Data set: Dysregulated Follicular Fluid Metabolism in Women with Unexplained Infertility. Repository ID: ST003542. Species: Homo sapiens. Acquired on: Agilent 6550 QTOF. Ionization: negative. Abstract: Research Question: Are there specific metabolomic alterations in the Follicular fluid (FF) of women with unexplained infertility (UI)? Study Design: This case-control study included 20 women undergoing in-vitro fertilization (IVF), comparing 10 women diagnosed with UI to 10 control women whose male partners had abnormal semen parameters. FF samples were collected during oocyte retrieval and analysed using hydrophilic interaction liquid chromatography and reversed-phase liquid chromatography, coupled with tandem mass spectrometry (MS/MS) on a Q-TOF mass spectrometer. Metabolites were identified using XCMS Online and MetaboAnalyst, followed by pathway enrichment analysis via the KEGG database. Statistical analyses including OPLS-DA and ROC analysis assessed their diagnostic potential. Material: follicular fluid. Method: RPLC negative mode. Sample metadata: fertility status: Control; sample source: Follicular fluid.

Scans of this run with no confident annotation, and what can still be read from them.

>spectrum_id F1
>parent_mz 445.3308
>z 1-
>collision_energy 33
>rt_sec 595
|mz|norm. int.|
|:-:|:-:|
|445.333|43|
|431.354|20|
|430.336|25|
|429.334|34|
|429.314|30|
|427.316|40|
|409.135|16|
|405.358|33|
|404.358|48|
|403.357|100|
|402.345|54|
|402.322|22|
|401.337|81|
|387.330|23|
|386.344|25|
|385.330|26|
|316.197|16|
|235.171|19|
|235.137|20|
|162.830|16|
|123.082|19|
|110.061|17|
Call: Ion formula probably C28H45O4-. This scan alone may not settle the call. Some main peaks are unassigned, so the spectrum may be mixed.

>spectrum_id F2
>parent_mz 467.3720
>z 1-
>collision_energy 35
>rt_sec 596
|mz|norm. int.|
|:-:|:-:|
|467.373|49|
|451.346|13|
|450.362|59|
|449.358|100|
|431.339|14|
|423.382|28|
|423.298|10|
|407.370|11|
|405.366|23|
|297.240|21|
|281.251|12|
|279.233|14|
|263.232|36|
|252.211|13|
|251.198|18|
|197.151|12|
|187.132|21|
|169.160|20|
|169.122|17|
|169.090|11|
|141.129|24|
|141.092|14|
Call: Ion formula probably C28H51O5-.

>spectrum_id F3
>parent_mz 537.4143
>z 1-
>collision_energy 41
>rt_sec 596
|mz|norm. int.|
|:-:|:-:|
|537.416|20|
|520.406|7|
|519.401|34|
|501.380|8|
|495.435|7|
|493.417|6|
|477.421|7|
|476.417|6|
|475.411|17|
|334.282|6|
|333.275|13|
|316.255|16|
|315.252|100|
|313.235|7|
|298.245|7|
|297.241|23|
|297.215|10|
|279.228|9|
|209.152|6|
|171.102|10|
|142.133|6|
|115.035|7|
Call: Ion formula probably C32H57O6-. This scan alone may not settle the call.
Assigned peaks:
- m/z 537.416 C32H57O6- precursor
- m/z 519.401 C32H55O5- (H2O lost)
- m/z 475.411 C31H55O3- (CH2O3 lost)
- m/z 315.252 C18H35O4-
- m/z 313.235 C18H33O4-
- m/z 297.241 C18H33O3-
- m/z 209.152 C13H21O2-
- m/z 171.102 C9H15O3-

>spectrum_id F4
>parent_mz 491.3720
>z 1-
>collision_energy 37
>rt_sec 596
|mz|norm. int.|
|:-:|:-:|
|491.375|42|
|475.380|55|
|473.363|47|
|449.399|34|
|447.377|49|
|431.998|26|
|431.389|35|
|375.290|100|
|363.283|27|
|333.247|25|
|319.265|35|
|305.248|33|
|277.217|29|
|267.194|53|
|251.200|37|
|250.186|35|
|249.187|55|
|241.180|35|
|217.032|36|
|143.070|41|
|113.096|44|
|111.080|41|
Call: Ion formula probably C30H51O5-. This scan alone may not settle the call.

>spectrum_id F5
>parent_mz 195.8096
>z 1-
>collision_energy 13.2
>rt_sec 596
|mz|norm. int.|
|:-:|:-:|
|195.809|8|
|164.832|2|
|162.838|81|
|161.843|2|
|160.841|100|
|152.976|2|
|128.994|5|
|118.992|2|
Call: Reads as inorganic or metal-containing ion.

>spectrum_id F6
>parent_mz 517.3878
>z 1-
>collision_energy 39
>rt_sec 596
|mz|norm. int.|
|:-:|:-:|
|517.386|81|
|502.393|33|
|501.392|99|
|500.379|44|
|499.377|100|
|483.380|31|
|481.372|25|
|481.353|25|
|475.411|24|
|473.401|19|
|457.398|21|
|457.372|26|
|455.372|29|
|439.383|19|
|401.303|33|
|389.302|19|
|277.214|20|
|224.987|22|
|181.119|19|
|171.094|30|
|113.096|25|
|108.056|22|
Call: Ion formula probably C32H53O5-.

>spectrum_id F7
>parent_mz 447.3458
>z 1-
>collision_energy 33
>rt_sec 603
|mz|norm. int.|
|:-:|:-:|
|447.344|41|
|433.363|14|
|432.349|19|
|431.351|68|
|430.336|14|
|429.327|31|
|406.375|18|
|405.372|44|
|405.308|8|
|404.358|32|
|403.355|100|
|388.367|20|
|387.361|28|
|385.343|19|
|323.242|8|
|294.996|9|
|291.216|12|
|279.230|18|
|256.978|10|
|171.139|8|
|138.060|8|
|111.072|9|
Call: Ion formula probably C28H47O4-.

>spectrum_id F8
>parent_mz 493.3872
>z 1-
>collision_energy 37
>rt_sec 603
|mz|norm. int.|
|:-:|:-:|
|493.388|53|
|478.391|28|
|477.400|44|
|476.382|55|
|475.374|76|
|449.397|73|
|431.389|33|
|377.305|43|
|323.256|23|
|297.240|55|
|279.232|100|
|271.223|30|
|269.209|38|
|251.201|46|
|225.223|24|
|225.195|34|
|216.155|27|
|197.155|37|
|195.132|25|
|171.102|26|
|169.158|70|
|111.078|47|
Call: Ion formula probably C30H53O5-. This scan alone may not settle the call.

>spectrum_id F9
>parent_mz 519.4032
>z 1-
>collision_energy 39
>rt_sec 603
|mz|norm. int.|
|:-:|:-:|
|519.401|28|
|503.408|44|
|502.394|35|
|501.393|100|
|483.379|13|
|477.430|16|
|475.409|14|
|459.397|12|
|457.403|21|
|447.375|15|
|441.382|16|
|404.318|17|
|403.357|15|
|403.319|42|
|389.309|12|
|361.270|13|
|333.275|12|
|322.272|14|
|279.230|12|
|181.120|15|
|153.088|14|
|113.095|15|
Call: Ion formula probably C32H55O5-.

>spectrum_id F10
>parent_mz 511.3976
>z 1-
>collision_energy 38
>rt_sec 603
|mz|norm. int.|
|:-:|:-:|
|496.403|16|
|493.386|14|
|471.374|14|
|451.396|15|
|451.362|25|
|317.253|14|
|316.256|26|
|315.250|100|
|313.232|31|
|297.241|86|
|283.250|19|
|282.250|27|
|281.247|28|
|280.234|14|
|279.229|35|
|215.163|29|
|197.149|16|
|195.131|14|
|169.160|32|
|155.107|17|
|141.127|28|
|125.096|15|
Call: Ion formula probably C30H55O6-.

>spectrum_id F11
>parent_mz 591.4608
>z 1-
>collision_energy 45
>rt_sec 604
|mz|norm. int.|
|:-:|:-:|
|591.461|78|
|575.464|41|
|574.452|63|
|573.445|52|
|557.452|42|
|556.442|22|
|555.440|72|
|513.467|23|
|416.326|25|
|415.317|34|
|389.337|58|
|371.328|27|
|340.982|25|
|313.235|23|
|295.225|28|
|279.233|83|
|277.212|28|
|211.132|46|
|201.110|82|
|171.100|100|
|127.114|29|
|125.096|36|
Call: Ion formula probably C36H63O6-.

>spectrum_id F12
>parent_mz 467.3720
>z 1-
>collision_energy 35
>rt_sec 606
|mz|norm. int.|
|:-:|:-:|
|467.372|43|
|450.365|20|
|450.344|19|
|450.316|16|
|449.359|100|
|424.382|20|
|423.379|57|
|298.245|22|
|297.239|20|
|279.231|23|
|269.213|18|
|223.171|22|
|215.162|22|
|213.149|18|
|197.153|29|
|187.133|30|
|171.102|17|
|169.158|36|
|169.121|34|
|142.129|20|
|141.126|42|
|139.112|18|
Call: Ion formula probably C28H51O5-.

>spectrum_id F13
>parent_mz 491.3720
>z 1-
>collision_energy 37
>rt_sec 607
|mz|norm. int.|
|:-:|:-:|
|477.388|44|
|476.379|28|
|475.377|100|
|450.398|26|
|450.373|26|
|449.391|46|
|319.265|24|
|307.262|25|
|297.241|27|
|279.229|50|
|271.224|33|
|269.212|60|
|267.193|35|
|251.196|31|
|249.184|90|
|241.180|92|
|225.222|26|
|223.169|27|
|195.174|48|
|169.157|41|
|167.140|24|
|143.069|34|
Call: Ion formula probably C30H51O5-.

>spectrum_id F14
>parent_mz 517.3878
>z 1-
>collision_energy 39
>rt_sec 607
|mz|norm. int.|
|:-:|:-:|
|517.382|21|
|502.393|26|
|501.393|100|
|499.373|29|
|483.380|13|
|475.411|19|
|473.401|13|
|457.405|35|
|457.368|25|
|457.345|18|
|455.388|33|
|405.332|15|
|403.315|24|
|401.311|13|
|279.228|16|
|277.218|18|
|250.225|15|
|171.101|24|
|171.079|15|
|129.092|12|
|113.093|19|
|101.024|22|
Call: Ion formula probably C32H53O5-. This scan alone may not settle the call.

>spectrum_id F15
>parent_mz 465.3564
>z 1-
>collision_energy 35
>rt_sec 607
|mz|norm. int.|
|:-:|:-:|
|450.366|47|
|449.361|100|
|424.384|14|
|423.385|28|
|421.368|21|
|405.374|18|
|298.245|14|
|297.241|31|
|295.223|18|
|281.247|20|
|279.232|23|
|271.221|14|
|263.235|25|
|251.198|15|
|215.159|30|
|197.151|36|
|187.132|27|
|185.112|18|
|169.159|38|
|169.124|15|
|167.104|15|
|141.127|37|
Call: Neutral losses: CO2 to 421.368. By mass alone: 169.159 C11H21O-.

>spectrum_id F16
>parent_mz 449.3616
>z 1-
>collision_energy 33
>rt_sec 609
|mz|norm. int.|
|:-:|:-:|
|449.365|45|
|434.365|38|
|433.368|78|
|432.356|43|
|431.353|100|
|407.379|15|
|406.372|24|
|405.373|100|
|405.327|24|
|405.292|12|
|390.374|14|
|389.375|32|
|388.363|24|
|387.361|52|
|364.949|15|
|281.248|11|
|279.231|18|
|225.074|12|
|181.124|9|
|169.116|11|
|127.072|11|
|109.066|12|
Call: Composition C28H49O4-; not identified further.

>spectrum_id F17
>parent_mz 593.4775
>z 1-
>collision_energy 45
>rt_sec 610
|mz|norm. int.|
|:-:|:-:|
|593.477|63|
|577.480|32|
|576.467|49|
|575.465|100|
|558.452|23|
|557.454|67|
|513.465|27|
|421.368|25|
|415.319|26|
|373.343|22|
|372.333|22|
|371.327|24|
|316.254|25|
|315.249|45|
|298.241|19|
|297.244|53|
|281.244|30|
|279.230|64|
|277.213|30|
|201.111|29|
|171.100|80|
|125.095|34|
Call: Ion formula probably C36H65O6-. This scan alone may not settle the call.

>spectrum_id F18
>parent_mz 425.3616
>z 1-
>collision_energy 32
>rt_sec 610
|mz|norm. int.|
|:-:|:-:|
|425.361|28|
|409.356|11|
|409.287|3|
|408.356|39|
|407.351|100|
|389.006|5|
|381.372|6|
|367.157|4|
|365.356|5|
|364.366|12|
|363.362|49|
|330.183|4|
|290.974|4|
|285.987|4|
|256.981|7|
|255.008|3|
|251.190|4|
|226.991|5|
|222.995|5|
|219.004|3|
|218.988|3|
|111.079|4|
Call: Likely formula C26H50O4 ([M-H]-, ion C26H49O4-). Likely class: Fatty Acyls.
Assigned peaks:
- m/z 425.361 C26H49O4- precursor
- m/z 407.351 C26H47O3- (H2O lost)
- m/z 381.372 C25H49O2- (CO2 lost)
Possible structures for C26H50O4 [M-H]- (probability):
- Hexacosanedioate, O=C(O)CCCCCCCCCCCCCCCCCCCCCCCCC(=O)O (0.11)
- other (0.89)

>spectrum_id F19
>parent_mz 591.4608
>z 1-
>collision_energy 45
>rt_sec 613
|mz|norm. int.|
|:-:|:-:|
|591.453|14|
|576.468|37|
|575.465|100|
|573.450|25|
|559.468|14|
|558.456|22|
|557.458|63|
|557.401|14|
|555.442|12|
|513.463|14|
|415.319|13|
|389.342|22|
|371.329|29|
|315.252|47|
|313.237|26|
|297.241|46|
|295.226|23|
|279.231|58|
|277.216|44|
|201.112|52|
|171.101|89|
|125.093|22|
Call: Ion formula probably C36H63O6-. This scan alone may not settle the call.
Assigned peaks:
- m/z 591.453 C36H63O6- precursor
- m/z 573.450 C36H61O5- (H2O lost)
- m/z 513.463 C35H61O2- (CH2O4 lost)
- m/z 415.319 C27H43O3- (C9H20O3 lost)
- m/z 371.329 C26H43O-
- m/z 315.252 C18H35O4-
- m/z 313.237 C18H33O4-
- m/z 297.241 C18H33O3-
- m/z 295.226 C18H31O3-
- m/z 279.231 C18H31O2-
- m/z 277.216 C18H29O2-
- m/z 201.112 C10H17O4-
- m/z 171.101 C9H15O3-

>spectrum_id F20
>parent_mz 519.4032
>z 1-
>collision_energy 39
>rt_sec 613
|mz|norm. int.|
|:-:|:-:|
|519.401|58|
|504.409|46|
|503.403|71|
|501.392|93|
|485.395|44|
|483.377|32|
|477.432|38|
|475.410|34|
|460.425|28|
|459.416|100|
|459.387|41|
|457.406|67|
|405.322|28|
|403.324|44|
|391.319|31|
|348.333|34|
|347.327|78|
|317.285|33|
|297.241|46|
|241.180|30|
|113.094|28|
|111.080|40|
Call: Ranked ion formulas (unconfirmed): C26H56N4O4P- (78% of fragment height). Neutral losses: H2O to 501.392.

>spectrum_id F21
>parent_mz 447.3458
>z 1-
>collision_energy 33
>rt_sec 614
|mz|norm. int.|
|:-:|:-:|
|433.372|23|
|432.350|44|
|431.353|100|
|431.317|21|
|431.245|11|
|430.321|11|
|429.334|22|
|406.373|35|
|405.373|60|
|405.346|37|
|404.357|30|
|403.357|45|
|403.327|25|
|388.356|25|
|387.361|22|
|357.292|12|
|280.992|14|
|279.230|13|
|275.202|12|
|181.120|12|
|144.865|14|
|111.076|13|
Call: Ion formula probably C28H47O4-. Some main peaks are unassigned, so the spectrum may be mixed.

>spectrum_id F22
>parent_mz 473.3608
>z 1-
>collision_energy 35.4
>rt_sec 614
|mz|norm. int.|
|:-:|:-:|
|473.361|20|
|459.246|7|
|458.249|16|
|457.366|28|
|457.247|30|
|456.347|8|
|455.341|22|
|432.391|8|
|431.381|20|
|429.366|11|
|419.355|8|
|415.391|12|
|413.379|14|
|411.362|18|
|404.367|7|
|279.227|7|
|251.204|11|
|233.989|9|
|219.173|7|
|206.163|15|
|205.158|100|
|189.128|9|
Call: Ion formula probably C30H49O4-. The spectrum may be mixed.
